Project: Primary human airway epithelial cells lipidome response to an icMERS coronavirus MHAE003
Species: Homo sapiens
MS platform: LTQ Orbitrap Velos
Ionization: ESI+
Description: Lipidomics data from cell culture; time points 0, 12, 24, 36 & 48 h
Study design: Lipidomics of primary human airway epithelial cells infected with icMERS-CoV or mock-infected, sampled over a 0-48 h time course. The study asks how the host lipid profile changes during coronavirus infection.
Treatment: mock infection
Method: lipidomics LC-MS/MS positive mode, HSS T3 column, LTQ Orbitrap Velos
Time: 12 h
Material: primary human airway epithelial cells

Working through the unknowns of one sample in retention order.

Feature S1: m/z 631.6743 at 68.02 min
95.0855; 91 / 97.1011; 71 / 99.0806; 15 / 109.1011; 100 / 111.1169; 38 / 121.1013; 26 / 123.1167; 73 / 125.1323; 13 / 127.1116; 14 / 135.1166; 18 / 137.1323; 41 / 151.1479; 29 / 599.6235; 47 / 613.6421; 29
Candidate ion formulas, none certain: C44H87O+, score 0.32. Small ions: 151.1479 C11H19+, 137.1323 C10H17+, 135.1166 C10H15+, 125.1323 C9H17+, 123.1167 C9H15+, 121.1013 C9H13+, 111.1169 C8H15+, 109.1011 C8H13+, 97.1011 C7H13+, 95.0855 C7H11+.

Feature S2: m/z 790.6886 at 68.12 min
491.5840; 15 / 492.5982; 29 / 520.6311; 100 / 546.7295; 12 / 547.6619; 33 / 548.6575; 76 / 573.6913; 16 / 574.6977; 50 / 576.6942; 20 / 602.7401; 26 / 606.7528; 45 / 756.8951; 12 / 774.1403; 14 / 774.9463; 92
Composition C49H92NO6+; not identified further. A better scan would help confirm this. Some main peaks are unassigned, so the spectrum may be mixed.

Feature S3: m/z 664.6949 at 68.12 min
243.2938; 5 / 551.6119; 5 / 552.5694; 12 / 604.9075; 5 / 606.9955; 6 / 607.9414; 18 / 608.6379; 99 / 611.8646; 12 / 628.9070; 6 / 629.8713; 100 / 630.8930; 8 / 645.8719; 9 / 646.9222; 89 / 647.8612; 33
Tentative composition C44H90NO2+. A better scan would help confirm this.

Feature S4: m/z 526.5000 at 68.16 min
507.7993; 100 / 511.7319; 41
Reads as inorganic or metal-containing ion. A better scan would help confirm this. (p = 0.76)

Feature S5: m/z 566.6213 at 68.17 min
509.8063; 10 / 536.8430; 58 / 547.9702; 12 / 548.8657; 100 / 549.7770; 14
Reads as inorganic or metal-containing ion. A better scan would help confirm this. (p = 0.51)

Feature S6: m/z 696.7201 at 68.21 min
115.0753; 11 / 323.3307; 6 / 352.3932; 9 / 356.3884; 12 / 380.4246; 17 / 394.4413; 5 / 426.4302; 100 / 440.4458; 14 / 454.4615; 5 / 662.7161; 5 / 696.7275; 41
Candidate ion formulas, none certain: C45H94NO3+, score 0.44.

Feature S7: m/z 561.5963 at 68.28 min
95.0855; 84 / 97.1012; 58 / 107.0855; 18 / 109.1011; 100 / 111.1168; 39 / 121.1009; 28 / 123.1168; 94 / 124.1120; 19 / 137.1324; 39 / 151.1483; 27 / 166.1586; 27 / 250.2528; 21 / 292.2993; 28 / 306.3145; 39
Small ions: 166.1586 C11H20N+, 151.1483 C11H19+, 137.1324 C10H17+, 124.1120 C8H14N+, 123.1168 C9H15+, 121.1009 C9H13+, 111.1168 C8H15+, 109.1011 C8H13+, 107.0855 C8H11+, 97.1012 C7H13+, 95.0855 C7H11+.

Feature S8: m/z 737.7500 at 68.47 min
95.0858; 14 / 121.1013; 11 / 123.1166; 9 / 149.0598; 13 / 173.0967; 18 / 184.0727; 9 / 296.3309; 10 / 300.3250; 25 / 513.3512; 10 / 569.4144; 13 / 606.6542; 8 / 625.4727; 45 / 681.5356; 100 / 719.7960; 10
Small ions: 123.1166 C9H15+, 121.1013 C9H13+, 95.0858 C7H11+.

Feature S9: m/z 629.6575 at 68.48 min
95.0856; 25 <C7H11+> / 97.1012; 16 <C7H13+> / 107.0855; 8 <C8H11+> / 109.1012; 31 <C8H13+> / 111.1169; 13 <C8H15+> / 121.1012; 15 <C9H13+> / 123.1168; 30 <C9H15+> / 125.0961; 8 <C8H13O+> / 137.1325; 11 <C10H17+> / 149.1324; 13 <C11H17+> / 151.1479; 6 <C11H19+> / 167.1429; 13 <C11H19O+> / 191.1791; 9 <C14H23+> / 629.6627; 100 <C44H85O+ (precursor)>
Tentative composition C44H85O+. (p = 0.77)

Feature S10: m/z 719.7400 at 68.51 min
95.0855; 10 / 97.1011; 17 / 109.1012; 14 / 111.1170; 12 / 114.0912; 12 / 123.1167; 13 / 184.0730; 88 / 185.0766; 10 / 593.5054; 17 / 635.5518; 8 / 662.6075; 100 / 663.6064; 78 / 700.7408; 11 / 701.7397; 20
Small ions: 123.1167 C9H15+, 111.1170 C8H15+, 109.1012 C8H13+, 97.1011 C7H13+, 95.0855 C7H11+.

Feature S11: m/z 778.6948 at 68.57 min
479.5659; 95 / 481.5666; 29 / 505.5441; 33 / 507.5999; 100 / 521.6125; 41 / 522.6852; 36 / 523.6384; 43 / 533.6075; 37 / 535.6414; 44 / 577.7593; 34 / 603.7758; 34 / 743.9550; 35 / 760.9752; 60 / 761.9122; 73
Tentative composition C48H92NO6+. A better scan would help confirm this.

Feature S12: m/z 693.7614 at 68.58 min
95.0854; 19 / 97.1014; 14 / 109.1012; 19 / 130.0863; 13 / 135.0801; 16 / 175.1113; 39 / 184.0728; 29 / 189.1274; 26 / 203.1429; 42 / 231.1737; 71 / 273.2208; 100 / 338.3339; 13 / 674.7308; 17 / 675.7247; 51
Small ions: 109.1012 C8H13+, 97.1014 C7H13+, 95.0854 C7H11+.

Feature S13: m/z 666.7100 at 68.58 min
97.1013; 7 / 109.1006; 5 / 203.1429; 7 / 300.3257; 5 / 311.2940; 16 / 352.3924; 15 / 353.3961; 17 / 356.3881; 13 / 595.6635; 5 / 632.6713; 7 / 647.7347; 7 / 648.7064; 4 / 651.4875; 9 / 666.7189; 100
Small ions: 109.1006 C8H13+, 97.1013 C7H13+.

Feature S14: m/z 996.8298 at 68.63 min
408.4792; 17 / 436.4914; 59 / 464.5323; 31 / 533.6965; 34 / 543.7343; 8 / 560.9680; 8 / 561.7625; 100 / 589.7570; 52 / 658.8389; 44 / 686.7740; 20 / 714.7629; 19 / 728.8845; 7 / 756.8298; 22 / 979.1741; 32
Tentative composition C59H115NO8P+. A better scan would help confirm this.

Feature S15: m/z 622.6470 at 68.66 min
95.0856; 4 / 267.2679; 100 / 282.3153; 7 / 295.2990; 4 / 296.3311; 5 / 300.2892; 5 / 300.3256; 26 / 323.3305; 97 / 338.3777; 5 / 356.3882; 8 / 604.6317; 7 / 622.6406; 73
Candidate ion formulas, none certain: C41H84NO2+, score 0.79. Under C41H84NO2+: fragment formulas: 356.3882 C23H50NO+, 338.3777 C23H48N+, 323.3305 C22H43O+, 300.3256 C19H42NO+, 300.2892 C18H38NO2+, 296.3311 C20H42N+, 295.2990 C20H39O+, 282.3153 C19H40N+, 267.2679 C18H35O+, 95.0856 C7H11+.

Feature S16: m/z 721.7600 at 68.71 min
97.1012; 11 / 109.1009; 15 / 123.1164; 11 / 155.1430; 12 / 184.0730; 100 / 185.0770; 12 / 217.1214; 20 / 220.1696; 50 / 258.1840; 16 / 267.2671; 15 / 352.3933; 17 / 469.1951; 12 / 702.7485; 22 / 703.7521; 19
Precursor loses H2O to 703.7521. Small ions: 123.1164 C9H15+, 109.1009 C8H13+, 97.1012 C7H13+.

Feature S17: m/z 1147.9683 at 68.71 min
269.8369; 6 / 339.2862; 7 / 387.6512; 5 / 388.3933; 100 <C27H50N+> / 391.4025; 13 <C26H51N2+> / 406.7539; 5 / 409.4095; 6 / 529.4073; 12 / 543.4358; 9 / 571.4502; 8 / 663.4227; 6 / 750.2251; 7 / 878.5795; 5 / 1031.0399; 6
Tentative composition C69H132N2O8P+. (p = 0.58)

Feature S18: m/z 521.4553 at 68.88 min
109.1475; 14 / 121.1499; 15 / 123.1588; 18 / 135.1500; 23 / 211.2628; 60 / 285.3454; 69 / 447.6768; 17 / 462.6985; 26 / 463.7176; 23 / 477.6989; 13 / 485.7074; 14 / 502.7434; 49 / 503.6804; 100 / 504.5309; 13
Composition C33H61O4+; not identified further. A better scan would help confirm this.

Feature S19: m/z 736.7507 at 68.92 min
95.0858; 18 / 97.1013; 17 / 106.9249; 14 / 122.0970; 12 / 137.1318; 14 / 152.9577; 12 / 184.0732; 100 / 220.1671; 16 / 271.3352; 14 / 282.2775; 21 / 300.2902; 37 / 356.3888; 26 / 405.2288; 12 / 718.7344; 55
Small ions: 137.1318 C10H17+, 122.0970 C8H12N+, 97.1013 C7H13+, 95.0858 C7H11+.

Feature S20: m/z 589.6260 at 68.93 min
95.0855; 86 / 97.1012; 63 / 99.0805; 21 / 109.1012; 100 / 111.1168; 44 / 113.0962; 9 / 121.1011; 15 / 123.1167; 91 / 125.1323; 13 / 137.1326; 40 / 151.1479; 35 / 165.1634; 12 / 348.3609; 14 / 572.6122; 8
Candidate ion formulas, none certain: C41H81O+, score 0.76. If right, neutral C41H80O, [M+H]+. Under C41H81O+: assigned ions: 165.1634 C12H21+, 151.1479 C11H19+, 137.1326 C10H17+, 125.1323 C9H17+, 123.1167 C9H15+, 121.1011 C9H13+, 113.0962 C7H13O+, 111.1168 C8H15+, 109.1012 C8H13+, 99.0805 C6H11O+, 97.1012 C7H13+, 95.0855 C7H11+.

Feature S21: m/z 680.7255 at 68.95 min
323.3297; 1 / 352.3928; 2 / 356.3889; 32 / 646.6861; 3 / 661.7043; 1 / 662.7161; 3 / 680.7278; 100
Reads as inorganic or metal-containing ion. A better scan would help confirm this. (p = 0.78)

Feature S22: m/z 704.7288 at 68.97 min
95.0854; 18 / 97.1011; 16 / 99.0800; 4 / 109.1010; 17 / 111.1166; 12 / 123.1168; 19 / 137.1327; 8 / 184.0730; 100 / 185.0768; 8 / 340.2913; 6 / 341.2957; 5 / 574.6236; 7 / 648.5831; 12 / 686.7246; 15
Small ions: 137.1327 C10H17+, 123.1168 C9H15+, 111.1166 C8H15+, 109.1010 C8H13+, 97.1011 C7H13+, 95.0854 C7H11+.

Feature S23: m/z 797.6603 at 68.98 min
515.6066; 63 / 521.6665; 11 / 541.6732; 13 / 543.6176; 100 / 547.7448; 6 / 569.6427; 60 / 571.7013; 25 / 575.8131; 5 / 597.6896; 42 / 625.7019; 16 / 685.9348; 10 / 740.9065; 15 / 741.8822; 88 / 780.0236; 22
Tentative composition C49H90NaO6+. A better scan would help confirm this.

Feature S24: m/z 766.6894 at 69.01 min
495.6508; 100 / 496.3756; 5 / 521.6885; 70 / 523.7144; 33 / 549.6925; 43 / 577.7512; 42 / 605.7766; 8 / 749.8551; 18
Tentative composition C47H92NO6+.

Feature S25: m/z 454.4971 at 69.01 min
282.3154; 65 <C19H40N+> / 283.3231; 8 / 284.3309; 38 <C19H42N+> / 300.3257; 100 <C19H42NO+> / 454.4975; 77 <C30H64NO+ (precursor)>
Likely formula C30H64NO ([M]+, ion C30H64NO+). (p = 0.78)

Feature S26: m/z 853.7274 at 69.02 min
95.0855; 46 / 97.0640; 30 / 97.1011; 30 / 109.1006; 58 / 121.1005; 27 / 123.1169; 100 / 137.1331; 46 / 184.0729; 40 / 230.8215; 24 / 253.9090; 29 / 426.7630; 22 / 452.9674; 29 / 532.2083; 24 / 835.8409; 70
Small ions: 137.1331 C10H17+, 123.1169 C9H15+, 121.1005 C9H13+, 109.1006 C8H13+, 97.1011 C7H13+, 95.0855 C7H11+.

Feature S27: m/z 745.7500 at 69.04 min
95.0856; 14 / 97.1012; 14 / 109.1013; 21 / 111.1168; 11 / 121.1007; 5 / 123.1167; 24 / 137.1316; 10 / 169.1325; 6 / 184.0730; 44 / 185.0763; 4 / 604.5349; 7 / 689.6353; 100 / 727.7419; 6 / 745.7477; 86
Small ions: 123.1167 C9H15+, 111.1168 C8H15+, 109.1013 C8H13+, 97.1012 C7H13+, 95.0856 C7H11+.

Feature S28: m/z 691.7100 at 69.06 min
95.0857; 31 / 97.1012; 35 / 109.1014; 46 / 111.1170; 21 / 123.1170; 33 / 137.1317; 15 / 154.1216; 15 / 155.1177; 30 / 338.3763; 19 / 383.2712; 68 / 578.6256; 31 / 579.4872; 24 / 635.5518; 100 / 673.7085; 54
Small ions: 123.1170 C9H15+, 111.1170 C8H15+, 109.1014 C8H13+, 97.1012 C7H13+, 95.0857 C7H11+.

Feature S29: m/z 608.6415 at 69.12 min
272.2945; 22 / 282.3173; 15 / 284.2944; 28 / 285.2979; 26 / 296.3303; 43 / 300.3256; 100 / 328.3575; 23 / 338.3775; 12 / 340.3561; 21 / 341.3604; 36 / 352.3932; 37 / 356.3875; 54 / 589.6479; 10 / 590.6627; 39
Reads as inorganic or metal-containing ion. A better scan would help confirm this. (p = 0.75)
